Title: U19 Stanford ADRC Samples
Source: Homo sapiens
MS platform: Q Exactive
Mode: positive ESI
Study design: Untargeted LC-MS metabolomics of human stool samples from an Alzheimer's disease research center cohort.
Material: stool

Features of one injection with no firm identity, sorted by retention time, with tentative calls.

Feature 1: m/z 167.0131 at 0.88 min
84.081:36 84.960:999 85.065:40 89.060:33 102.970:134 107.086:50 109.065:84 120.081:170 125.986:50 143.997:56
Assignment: Probably not a sample metabolite as such: calcium adduct ion, CaC5H7N2O2+.

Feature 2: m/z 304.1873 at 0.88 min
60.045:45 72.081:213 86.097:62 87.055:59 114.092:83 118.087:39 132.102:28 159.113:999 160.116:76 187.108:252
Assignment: Tentatively Ser-Val-Val, CC(C)C(NC(=O)C(NC(=O)C(N)CO)C(C)C)C(=O)O or a related isomer (C13H25N3O5, [M+H]+). Likely class: Polypeptides.
Annotated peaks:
  187.108 C8H15N2O3+
  159.113 C7H15N2O2+
  114.092 C6H12NO+
  87.055 C3H7N2O+
  86.097 C5H12N+
  72.081 C4H10N+
  60.045 C2H6NO+
Ranked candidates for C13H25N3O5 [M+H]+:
  Ser-Val-Val, CC(C)C(NC(=O)C(NC(=O)C(N)CO)C(C)C)C(=O)O (66%)
  other (34%)

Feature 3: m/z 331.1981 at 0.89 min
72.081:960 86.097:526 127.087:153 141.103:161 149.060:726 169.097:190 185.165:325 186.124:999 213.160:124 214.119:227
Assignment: Tentatively Asn-Val-Val, CC(C)C(NC(=O)C(NC(=O)C(N)CC(N)=O)C(C)C)C(=O)O or a related isomer (C14H26N4O5, [M+H]+). Likely class: Polypeptides.
Annotated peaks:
  214.119 C9H16N3O3+
  213.160 C11H21N2O2+
  186.124 C8H16N3O2+
  185.165 C10H21N2O+
  169.097 C8H13N2O2+
  149.060 C9H9O2+
  141.103 C7H13N2O+
  127.087 C6H11N2O+
  86.097 C5H12N+
  72.081 C4H10N+
Ranked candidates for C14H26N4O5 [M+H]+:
  Asn-Val-Val, CC(C)C(NC(=O)C(NC(=O)C(N)CC(N)=O)C(C)C)C(=O)O (37%)
  other (63%)

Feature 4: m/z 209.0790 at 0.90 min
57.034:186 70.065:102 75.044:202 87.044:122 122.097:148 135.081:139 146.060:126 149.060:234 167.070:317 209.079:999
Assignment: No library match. No confident formula. Low-mass fragments fit 87.044 C4H7O2+, 75.044 C3H7O2+, 70.065 C4H8N+, 57.034 C3H5O+.

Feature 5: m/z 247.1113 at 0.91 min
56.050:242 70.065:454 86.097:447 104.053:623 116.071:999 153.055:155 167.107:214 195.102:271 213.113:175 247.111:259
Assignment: Ion formula probably C10H19N2O3S+. Likely class: Carboxylic acids and derivatives.
Annotated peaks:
  247.111 C10H19N2O3S+ precursor
  167.107 C10H15O2+ (H4N2OS lost)
  153.055 C8H9O3+ (C2H10N2S lost)
  116.071 C5H10NO2+
  104.053 C4H10NS+
  86.097 C5H12N+
  70.065 C4H8N+
  56.050 C3H6N+
Ranked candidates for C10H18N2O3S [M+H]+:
  Methionylproline, CSCCC(N)C(=O)N1CCCC1C(=O)O (38%)
  other (62%)

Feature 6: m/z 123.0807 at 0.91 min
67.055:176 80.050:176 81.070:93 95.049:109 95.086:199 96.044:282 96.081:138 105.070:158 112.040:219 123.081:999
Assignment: Composition C8H11O+; not identified further.

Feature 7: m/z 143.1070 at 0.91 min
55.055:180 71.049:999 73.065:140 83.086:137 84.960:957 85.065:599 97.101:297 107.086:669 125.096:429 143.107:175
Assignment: Ion C8H15O2+, likely [M+H]+ of C8H14O2; structure open.
Annotated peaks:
  143.107 C8H15O2+ precursor
  125.096 C8H13O+ (H2O lost)
  107.086 C8H11+ (2 H2O lost)
  97.101 C7H13+ (CH2O2 lost)
  85.065 C5H9O+ (C3H6O lost)
  83.086 C6H11+ (C2H4O2 lost)
  73.065 C4H9O+ (C4H6O lost)
  71.049 C4H7O+ (C4H8O lost)
  55.055 C4H7+ (C4H8O2 lost)

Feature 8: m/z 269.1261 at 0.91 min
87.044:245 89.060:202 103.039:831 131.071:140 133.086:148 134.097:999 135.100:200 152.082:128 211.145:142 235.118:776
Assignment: Ion formula probably C11H22KN2O3+. Another ion of the same compound would help confirm this.
Annotated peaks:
  211.145 C11H19N2O2+ (H3KO lost)
  134.097 C9H12N+
  131.071 C6H11O3+
  103.039 C4H7O3+
  87.044 C4H7O2+

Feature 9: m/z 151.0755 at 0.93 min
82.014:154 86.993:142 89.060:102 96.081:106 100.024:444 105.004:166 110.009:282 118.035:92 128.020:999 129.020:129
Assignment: Composition C9H11O2+; not identified further. A better scan would help confirm this. Much of the strong signal is not assigned to this ion.

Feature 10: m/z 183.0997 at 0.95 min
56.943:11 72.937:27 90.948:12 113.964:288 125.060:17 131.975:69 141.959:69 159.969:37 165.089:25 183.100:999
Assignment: Likely inorganic or metal-containing ion. A better scan would help confirm this.

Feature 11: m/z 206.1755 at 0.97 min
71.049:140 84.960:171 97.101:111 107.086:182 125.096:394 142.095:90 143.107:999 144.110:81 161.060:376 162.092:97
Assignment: Ion C10H24NO3+, likely [M+NH4]+ of C10H20O3; structure open.
Annotated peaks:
  143.107 C8H15O2+ (C2H9NO lost)
  125.096 C8H13O+ (C2H11NO2 lost)
  107.086 C8H11+ (C2H13NO3 lost)
  97.101 C7H13+
  71.049 C4H7O+

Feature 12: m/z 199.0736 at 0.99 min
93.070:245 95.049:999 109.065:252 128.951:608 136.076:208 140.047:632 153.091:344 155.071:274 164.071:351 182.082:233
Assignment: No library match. No confident formula. Low-mass fragments fit 155.071 C8H11O3+, 136.076 C8H10NO+, 109.065 C7H9O+, 95.049 C6H7O+, 93.070 C7H9+.

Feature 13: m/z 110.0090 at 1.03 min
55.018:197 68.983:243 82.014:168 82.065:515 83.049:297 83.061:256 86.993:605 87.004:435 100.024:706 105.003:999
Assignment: Probably not a sample metabolite as such: magnesium adduct ion, MgC3H4NO2+.

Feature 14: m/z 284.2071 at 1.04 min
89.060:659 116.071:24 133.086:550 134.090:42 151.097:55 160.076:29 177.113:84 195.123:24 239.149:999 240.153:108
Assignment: Tentatively 3,6,9,12,15-Pentaoxaheptadecan-1-ol, CCOCCOCCOCCOCCOCCO (C12H26O6, [M+NH4]+). Likely class: Organooxygen compounds.
Annotated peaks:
  239.149 C10H23O6+ (C2H7N lost)
  151.097 C6H15O4+
  133.086 C6H13O3+
  89.060 C4H9O2+
Ranked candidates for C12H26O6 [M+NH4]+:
  3,6,9,12,15-Pentaoxaheptadecan-1-ol, CCOCCOCCOCCOCCOCCO (55%)
  other (45%)

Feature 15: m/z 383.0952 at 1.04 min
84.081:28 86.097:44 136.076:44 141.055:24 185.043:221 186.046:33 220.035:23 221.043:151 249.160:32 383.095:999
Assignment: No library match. No confident formula. Neutral losses: C6H10O5 to 221.043. Low-mass fragments fit 141.055 C7H9O3+, 136.076 C8H10NO+, 86.097 C5H12N+, 84.081 C5H10N+.
